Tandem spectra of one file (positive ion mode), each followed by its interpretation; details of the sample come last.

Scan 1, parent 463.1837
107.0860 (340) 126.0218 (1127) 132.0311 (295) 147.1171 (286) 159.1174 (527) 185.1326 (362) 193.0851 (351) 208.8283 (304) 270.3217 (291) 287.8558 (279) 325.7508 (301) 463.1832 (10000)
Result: [M+Na]+ of C24H28N2O6; best candidate, uncertain: Diferuloyl putrescine, COc1cc(C=CC(=O)NCCCCNC(=O)C=Cc2ccc(O)c(OC)c2)ccc1O. Class: Cinnamic acids and derivatives. This ion alone may not settle the call. Observed at 3.8 min.
Fragment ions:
- 463.1832 precursor
- 193.0851 C11H13O3+
- 185.1326 C14H17+
- 159.1174 C12H15+
- 147.1171 C11H15+
- 132.0311 C7H4N2O+•
- 107.0860 C8H11+

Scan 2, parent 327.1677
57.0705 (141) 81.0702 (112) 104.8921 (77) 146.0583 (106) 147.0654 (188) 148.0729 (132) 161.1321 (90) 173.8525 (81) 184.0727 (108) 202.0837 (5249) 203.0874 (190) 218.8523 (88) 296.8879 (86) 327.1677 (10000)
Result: Tentative composition C17H24N2NaO3+. Observed at 3.9 min.
Fragment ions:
- 327.1677 precursor
- 202.0837 C10H13NNaO2+

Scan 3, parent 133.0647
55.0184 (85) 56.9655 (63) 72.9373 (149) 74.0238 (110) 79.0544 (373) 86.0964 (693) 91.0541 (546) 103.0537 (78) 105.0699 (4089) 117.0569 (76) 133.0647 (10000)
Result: Losses from the precursor: CO to 105.0699, C2H2O to 91.0541. Low-mass fragments fit 105.0699 C8H9+, 91.0541 C7H7+, 86.0964 C5H12N+, 79.0544 C6H7+. Observed at 3.3 min.

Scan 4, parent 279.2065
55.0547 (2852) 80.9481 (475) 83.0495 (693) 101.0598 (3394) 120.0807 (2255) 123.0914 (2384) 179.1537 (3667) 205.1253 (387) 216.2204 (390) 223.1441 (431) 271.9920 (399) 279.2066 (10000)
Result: Tentative composition C16H27N2O2+. Observed at 3.3 min.
Fragment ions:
- 279.2066 precursor
- 223.1441 C12H19N2O2+
- 179.1537 C11H19N2+
- 123.0914 C7H11N2+
- 120.0807 C8H10N+
- 101.0598 C5H9O2+
- 83.0495 C5H7O+
- 55.0547 C4H7+

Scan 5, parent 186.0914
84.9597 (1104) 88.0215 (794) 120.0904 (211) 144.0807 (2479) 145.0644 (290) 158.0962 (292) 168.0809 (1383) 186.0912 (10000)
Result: Ion C12H12NO+, likely [M+H]+ of C12H11NO; structure open. Observed at 3.3 min.
Fragment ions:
- 186.0912 precursor
- 168.0809 C12H10N+
- 158.0962 C11H12N+
- 145.0644 C10H9O+
- 144.0807 C10H10N+
Structure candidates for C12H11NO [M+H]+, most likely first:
- N-acetyl-2-naphthylamine, CC(=O)Nc1ccc2ccccc2c1, p=6%
- N-naphthalen-1-ylacetamide, CC(=O)Nc1cccc2ccccc12, p=5%
- none of these, p=89%

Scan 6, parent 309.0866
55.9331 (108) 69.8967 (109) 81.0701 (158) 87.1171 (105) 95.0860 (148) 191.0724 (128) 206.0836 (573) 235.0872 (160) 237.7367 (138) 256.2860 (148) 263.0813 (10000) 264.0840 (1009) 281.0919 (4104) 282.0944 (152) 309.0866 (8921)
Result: [M+H]+ of C17H12N2O4, probably Flazin, O=C(O)c1cc2c([nH]c3ccccc32)c(-c2ccc(CO)o2)n1. Observed at 3.8 min.
Fragment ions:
- 309.0866 precursor
- 281.0919 C16H13N2O3+
- 263.0813 C16H11N2O2+
Structure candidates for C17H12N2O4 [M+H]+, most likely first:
- Flazin, O=C(O)c1cc2c([nH]c3ccccc32)c(-c2ccc(CO)o2)n1, p=75%
- none of these, p=25%

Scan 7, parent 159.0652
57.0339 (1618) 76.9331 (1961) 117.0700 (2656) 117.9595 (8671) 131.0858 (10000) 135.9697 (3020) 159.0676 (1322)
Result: Tentative composition C7H11O4+. This scan alone may not settle the call. Observed at 3.4 min.

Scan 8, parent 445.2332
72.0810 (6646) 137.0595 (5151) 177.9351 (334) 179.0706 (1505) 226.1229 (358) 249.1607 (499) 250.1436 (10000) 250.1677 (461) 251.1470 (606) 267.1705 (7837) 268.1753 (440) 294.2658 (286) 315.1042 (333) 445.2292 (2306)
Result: [M+H]+ of C24H32N2O6; best candidate, uncertain: JBIR-94, COc1cc(CCC(=O)NCCCCNC(=O)CCc2ccc(O)c(OC)c2)ccc1O. Class: Phenols. Observed at 3.4 min.
Fragment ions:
- 445.2292 precursor
- 267.1705 C14H23N2O3+
- 250.1436 C14H20NO3+
- 249.1607 C14H21N2O2+
- 179.0706 C10H11O3+
- 137.0595 C8H9O2+
- 72.0810 C4H10N+
Structure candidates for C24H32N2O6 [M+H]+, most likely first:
- JBIR-94, COc1cc(CCC(=O)NCCCCNC(=O)CCc2ccc(O)c(OC)c2)ccc1O, p=70%
- none of these, p=30%

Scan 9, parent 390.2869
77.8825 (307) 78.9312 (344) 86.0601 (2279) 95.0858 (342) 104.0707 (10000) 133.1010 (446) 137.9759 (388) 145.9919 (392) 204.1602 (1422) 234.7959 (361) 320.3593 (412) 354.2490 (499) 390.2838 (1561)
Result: Low-mass fragments fit 104.0707 C4H10NO2+, 86.0601 C4H8NO+. Observed at 3.9 min.

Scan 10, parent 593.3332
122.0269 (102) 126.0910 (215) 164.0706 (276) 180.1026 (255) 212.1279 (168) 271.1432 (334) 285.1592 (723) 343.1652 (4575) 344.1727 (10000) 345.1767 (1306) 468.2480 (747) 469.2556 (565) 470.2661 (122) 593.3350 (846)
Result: Ion C33H45N4O6+, likely [M+H]+ of C33H44N4O6; structure open. Observed at 3.8 min.
Fragment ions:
- 593.3350 precursor
- 468.2480 C26H34N3O5+
- 344.1727 C19H24N2O4+•
- 343.1652 C19H23N2O4+
- 285.1592 C17H21N2O2+
Structure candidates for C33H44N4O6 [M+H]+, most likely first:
- CCC1=C(C)C(Cc2[nH]c(C=C3N=C(CC4NC(=O)C(C)C4CC)C(C)=C3CCC(=O)O)c(CCC(=O)O)c2C)NC1=O (in silico), p=16%
- none of these, p=84%

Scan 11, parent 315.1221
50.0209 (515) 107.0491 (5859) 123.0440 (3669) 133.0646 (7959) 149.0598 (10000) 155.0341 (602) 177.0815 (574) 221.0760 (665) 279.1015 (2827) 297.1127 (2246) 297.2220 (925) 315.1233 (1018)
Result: [M+H]+ of C18H18O5; a weak lead is 6-Hydroxyenterolactone, O=C1OCC(Cc2cccc(O)c2)C1Cc1cc(O)ccc1O or something close to it. Class: Furanoid lignans. Observed at 3.6 min.
Fragment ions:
- 315.1233 precursor
- 297.1127 C18H17O4+
- 279.1015 C18H15O3+
- 155.0341 C7H7O4+
- 149.0598 C9H9O2+
- 133.0646 C9H9O+
- 123.0440 C7H7O2+
- 107.0491 C7H7O+
Structure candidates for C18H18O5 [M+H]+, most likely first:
- 5-Hydroxyenterolactone, O=C1OCC(Cc2cccc(O)c2)C1Cc1cc(O)cc(O)c1, p=26%
- 4'-Hydroxyenterolactone, O=C1OCC(Cc2ccc(O)c(O)c2)C1Cc1cccc(O)c1, p=10%
- 4-Hydroxyenterolactone, O=C1OCC(Cc2cccc(O)c2)C1Cc1ccc(O)c(O)c1, p=8%
- 6'-Hydroxyenterolactone, O=C1OCC(Cc2cc(O)ccc2O)C1Cc1cccc(O)c1, p=4%
- 6-Hydroxyenterolactone, O=C1OCC(Cc2cccc(O)c2)C1Cc1cc(O)ccc1O, p=4%
- none of these, p=48%

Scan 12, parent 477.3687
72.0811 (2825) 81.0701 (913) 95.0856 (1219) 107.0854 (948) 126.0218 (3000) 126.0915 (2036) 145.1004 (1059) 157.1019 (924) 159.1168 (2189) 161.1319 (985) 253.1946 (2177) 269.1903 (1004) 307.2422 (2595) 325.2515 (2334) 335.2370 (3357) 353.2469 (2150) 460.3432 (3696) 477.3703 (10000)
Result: Tentative composition C28H49N2O4+. This scan alone may not settle the call. Observed at 3.8 min.
Fragment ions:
- 477.3703 precursor
- 460.3432 C28H46NO4+
- 253.1946 C19H25+
- 161.1319 C12H17+
- 159.1168 C12H15+
- 157.1019 C12H13+
- 145.1004 C11H13+
- 126.0915 C7H12NO+
- 107.0854 C8H11+
- 95.0856 C7H11+
- 81.0701 C6H9+
- 72.0811 C4H10N+

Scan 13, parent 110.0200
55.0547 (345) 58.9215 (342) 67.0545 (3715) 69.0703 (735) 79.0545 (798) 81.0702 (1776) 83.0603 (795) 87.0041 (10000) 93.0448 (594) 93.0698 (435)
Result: Likely magnesium adduct ion: MgC2H4N3O+. This scan alone may not settle the call. Observed at 3.7 min.

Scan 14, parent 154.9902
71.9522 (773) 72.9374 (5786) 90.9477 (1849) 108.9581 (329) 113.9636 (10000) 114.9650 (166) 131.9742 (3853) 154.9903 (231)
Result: Likely inorganic or metal-containing ion. Observed at 3.5 min.

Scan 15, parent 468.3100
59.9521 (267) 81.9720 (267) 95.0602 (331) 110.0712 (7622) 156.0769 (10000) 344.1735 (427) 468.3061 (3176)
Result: Low-mass fragments fit 156.0769 C6H10N3O2+, 110.0712 C5H8N3+. Observed at 3.6 min.

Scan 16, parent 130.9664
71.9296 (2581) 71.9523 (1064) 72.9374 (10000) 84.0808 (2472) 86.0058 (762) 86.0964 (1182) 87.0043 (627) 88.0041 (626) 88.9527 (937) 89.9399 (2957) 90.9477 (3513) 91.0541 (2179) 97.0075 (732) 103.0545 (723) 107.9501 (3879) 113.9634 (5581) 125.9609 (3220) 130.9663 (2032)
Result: Likely inorganic or metal-containing ion. Observed at 3.3 min.

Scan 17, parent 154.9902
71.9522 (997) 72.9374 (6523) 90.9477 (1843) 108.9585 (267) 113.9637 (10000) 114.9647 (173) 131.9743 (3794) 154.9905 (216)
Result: Likely inorganic or metal-containing ion. Observed at 3.9 min.

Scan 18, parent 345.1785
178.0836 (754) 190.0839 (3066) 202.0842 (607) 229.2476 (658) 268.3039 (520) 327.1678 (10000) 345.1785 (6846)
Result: Tentative composition C17H26N2NaO4+. This ion alone may not settle the call. Observed at 3.4 min.
Fragment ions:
- 345.1785 precursor
- 327.1678 C17H24N2NaO3+
- 202.0842 C10H13NNaO2+
- 190.0839 C9H13NNaO2+
- 178.0836 C8H13NNaO2+

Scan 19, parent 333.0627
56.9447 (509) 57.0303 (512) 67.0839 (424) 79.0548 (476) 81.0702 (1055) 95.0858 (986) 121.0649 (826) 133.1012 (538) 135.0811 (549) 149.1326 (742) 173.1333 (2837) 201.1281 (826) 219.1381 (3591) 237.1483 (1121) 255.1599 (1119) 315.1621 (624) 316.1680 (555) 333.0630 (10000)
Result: Ion formula C12H14N4NaO4S+; adduct and structure open. This ion alone may not settle the call. Observed at 3.8 min.

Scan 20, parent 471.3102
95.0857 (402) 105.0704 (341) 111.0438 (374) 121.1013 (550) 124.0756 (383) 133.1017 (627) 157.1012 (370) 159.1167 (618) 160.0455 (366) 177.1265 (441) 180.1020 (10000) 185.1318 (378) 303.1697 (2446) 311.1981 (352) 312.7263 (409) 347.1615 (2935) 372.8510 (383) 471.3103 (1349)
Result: Tentative composition C29H43O5+. This ion alone may not settle the call. Much of the strong signal is not assigned to this ion. Observed at 3.8 min.

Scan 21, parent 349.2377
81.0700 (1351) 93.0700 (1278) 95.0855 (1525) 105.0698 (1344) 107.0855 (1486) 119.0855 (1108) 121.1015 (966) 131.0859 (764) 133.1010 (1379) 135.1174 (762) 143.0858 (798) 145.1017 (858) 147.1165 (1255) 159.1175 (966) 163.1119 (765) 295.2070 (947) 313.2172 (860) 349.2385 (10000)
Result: Likely Alfadolone, CC12CC(=O)C3C(CCC4CC(O)CCC43C)C1CCC2C(=O)CO or a close isomer (C21H32O4, [M+H]+). Observed at 3.5 min.
Fragment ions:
- 349.2385 precursor
- 313.2172 C21H29O2+
- 163.1119 C11H15O+
- 159.1175 C12H15+
- 147.1165 C11H15+
- 145.1017 C11H13+
- 143.0858 C11H11+
- 135.1174 C10H15+
- 133.1010 C10H13+
- 131.0859 C10H11+
- 121.1015 C9H13+
- 119.0855 C9H11+
- 107.0855 C8H11+
- 105.0698 C8H9+
- 95.0855 C7H11+
- 93.0700 C7H9+
- 81.0700 C6H9+
Structure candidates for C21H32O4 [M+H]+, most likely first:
- Alfadolone, CC12CC(=O)C3C(CCC4CC(O)CCC43C)C1CCC2C(=O)CO, p=33%
- CC1(O)CCC2C(CCC3C2C(=O)CC2(C)C(C(=O)CO)CCC32)C1, p=7%
- CC12CC(=O)C3C(CCC4CC(O)CCC43C)C1CCC2CC(=O)O, p=7%
- CC(=O)C1CCC2C3CCC4CC(O)C(O)CC4(C)C3C(=O)CC12C, p=5%
- none of these, p=48%

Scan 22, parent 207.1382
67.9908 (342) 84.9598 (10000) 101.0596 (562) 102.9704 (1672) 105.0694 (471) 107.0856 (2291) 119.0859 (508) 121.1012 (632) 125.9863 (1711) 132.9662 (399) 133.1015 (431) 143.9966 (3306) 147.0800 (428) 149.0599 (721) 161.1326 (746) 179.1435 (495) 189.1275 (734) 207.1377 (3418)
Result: Ion formula C13H19O2+; adduct and structure open. This scan alone may not settle the call. Much of the strong signal is not assigned to this ion. Observed at 3.2 min.

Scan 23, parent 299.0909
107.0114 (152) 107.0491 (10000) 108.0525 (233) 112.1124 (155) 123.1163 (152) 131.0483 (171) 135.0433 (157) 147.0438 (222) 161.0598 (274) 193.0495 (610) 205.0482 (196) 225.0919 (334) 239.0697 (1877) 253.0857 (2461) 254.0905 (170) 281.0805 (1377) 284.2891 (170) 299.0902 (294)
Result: Ion C17H15O5+, likely [M+H]+ of C17H14O5; structure open. Observed at 3.5 min.
Fragment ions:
- 299.0902 precursor
- 281.0805 C17H13O4+
- 253.0857 C16H13O3+
- 239.0697 C15H11O3+
- 193.0495 C10H9O4+
- 107.0491 C7H7O+
Structure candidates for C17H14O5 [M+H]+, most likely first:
- O=C1C=C(c2ccc(O)cc2O)C(Cc2ccc(O)cc2)O1, p=49%
- O=C(O)C=C1c2ccc(O)cc2OC1Cc1ccc(O)cc1, p=4%
- O=C1OC(Cc2ccc(O)cc2)C(c2ccc(O)cc2)=C1O, p=3%
- none of these, p=44%

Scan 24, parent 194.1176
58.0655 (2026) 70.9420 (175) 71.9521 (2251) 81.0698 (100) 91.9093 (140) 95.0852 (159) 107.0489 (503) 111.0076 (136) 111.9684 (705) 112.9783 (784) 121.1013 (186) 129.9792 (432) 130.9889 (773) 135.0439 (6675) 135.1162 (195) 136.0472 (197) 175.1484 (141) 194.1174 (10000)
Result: Ion C11H16NO2+, likely [M]+ of C11H16NO2; structure open. Observed at 3.3 min.
Fragment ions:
- 194.1174 precursor
- 135.0439 C8H7O2+
- 107.0489 C7H7O+
- 58.0655 C3H8N+
Structure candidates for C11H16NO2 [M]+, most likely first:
- (4-carboxyphenyl)methyl-trimethylazanium, C[N+](C)(C)Cc1ccc(C(=O)O)cc1, p=48%
- (3-carboxyphenyl)methyl-trimethylazanium, C[N+](C)(C)Cc1cccc(C(=O)O)c1, p=3%
- none of these, p=49%

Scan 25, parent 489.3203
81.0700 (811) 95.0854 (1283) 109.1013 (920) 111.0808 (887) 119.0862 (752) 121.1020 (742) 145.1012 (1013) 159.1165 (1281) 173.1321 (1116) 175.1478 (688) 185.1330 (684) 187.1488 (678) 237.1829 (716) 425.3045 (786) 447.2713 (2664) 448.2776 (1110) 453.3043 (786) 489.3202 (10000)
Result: Tentative composition C29H45O6+. Observed at 3.9 min.
Fragment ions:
- 489.3202 precursor
- 425.3045 C28H41O3+
- 187.1488 C14H19+
- 185.1330 C14H17+
- 175.1478 C13H19+
- 173.1321 C13H17+
- 159.1165 C12H15+
- 145.1012 C11H13+
- 121.1020 C9H13+
- 119.0862 C9H11+
- 111.0808 C7H11O+
- 109.1013 C8H13+
- 95.0854 C7H11+
- 81.0700 C6H9+
Structure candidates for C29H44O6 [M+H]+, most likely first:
- CC12CCC3C(C)(CCC(O)C3(C)C(=O)O)C1CCC1C2=CC(=O)C2C(C)(CO)C(O)CCC12C, p=8%
- CC1CCC2(C(=O)O)CCC3(C)C(=CCC4C5CCC(O)C(C)(C(=O)O)C5CCC43C)C2C1(C)O, p=5%
- CCC1C(=O)C2C3CCC(C(C)CC(C(=O)OC)C(=O)OC)C3(C)CCC2C2(C)CCC(=O)CC12, p=5%
- none of these, p=82%

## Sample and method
Source: Rattus
MS platform: Q Exactive
Preparation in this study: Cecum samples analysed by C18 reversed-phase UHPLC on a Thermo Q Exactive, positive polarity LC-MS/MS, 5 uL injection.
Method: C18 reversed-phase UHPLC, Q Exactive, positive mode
Material: cecum
Dataset: SEED - Rat Cecum
